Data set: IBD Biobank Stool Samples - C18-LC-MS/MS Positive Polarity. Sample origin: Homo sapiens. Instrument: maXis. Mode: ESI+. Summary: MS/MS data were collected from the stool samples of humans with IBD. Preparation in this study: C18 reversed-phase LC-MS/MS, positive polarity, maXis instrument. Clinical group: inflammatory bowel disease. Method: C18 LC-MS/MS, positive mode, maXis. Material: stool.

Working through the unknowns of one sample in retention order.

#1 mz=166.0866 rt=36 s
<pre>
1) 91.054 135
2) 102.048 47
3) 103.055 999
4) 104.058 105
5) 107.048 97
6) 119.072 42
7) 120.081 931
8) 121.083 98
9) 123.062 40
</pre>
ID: C9H12NO2+; most likely C9H11NO2 as [M+H]+. No structure assigned. This scan alone may not settle the call. Confidence 0.77.
Peak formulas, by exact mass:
  m/z 120.081 C8H10N+ (CH2O2 lost)
  m/z 107.048 C7H7O+ (C2H5NO lost)
  m/z 103.055 C8H7+ (CH5NO2 lost)
  m/z 91.054 C7H7+ (C2H5NO2 lost)

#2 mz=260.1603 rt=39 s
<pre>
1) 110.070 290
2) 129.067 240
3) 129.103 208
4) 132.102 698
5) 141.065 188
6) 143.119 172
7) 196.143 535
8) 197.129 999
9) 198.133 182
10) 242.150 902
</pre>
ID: Ion formula C11H22N3O4+; adduct and structure open. Confidence 0.92.
Peak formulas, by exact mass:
  m/z 242.150 C11H20N3O3+ (H2O lost)
  m/z 196.143 C10H18N3O+ (CH2O2 + H2O lost)
  m/z 141.065 C6H9N2O2+
  m/z 132.102 C6H14NO2+
  m/z 110.070 C5H8N3+
Chance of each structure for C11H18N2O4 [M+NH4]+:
  PyroglutamylIsoleucine, CCC(C)C(NC(=O)C1CCC(=O)N1)C(=O)O, p=0.23
  none of these, p=0.77

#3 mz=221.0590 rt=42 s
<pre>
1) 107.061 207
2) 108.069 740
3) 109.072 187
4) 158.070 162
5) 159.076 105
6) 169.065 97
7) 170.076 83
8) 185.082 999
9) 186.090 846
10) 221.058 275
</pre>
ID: C10H10ClN4+; most likely C10H9ClN4 as [M+H]+. No structure assigned. This scan alone may not settle the call. Confidence 0.89.
Peak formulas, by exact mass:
  m/z 221.058 C10H10ClN4+ precursor
  m/z 186.090 C10H10N4+•
  m/z 185.082 C10H9N4+ (HCl lost)
  m/z 158.070 C9H8N3+ (CH2ClN lost)
  m/z 108.069 C6H8N2+•
Chance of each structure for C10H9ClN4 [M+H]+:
  4-N-(6-chloropyridazin-3-yl)benzene-1,4-diamine, Nc1ccc(Nc2ccc(Cl)nn2)cc1, p=0.26
  4-N-(5-chloropyrimidin-2-yl)benzene-1,4-diamine, Nc1ccc(Nc2ncc(Cl)cn2)cc1, p=0.04
  Nc1ccc(Nc2nccc(Cl)n2)cc1 (in silico), p=0.03
  none of these, p=0.67

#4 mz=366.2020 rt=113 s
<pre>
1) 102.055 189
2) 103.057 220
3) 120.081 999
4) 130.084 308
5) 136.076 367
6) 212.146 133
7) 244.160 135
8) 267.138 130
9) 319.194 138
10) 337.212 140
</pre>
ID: Best ion formula, uncertain: C18H28N3O5+.

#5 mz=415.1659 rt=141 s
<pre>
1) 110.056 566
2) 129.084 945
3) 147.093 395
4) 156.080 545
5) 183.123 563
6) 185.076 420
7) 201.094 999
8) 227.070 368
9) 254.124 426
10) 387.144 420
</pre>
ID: Fragments with one fitting formula: 156.080 C11H10N+. Formula: undetermined. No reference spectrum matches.

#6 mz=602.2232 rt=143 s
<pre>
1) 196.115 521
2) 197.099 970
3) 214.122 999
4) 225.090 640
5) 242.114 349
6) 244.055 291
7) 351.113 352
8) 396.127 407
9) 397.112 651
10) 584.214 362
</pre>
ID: Mass differences fit H2O to 584.214. Formula: undetermined. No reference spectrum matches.

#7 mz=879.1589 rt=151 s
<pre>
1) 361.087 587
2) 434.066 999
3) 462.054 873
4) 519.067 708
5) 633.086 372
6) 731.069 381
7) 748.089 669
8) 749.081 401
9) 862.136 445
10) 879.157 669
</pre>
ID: Formula: undetermined. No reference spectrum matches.

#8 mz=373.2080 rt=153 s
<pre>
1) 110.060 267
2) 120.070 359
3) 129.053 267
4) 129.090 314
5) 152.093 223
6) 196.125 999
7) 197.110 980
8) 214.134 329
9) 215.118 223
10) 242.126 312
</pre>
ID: Formula: undetermined. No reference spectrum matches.

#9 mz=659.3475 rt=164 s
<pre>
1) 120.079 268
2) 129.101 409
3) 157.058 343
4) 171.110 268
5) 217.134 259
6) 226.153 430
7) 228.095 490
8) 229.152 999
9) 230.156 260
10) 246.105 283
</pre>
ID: Formula candidates: C40H48N2NaO5+ (score 0.15, explains 95%). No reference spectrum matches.

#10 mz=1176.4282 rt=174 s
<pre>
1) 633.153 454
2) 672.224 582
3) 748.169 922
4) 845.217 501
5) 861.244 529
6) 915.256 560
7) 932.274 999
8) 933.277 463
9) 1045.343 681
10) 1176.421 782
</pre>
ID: Formula: undetermined. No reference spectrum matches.

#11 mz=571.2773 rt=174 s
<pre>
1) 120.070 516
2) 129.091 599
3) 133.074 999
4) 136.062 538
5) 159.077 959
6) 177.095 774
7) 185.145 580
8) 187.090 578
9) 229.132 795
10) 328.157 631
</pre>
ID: Formula: undetermined. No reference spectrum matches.

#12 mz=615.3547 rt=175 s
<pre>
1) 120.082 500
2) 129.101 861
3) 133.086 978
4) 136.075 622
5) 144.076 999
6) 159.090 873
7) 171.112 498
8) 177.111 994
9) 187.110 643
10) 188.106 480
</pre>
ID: Fragments with one fitting formula: 133.086 C6H13O3+. Formula: undetermined. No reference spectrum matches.

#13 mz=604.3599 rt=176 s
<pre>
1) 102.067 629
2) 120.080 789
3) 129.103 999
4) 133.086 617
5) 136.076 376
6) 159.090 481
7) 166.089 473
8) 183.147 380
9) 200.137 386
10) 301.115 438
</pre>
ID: Fragments with one fitting formula: 136.076 C8H10NO+, 129.103 C6H13N2O+, 120.080 C8H10N+. Formula: undetermined. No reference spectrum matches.

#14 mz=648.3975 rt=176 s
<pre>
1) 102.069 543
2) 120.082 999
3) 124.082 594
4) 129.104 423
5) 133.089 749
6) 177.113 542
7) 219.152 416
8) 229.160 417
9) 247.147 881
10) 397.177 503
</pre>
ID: Formula: undetermined. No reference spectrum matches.

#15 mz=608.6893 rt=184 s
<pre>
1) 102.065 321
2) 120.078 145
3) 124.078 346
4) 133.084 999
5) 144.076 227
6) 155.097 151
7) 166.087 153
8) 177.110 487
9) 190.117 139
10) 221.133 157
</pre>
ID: Formula: undetermined. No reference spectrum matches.
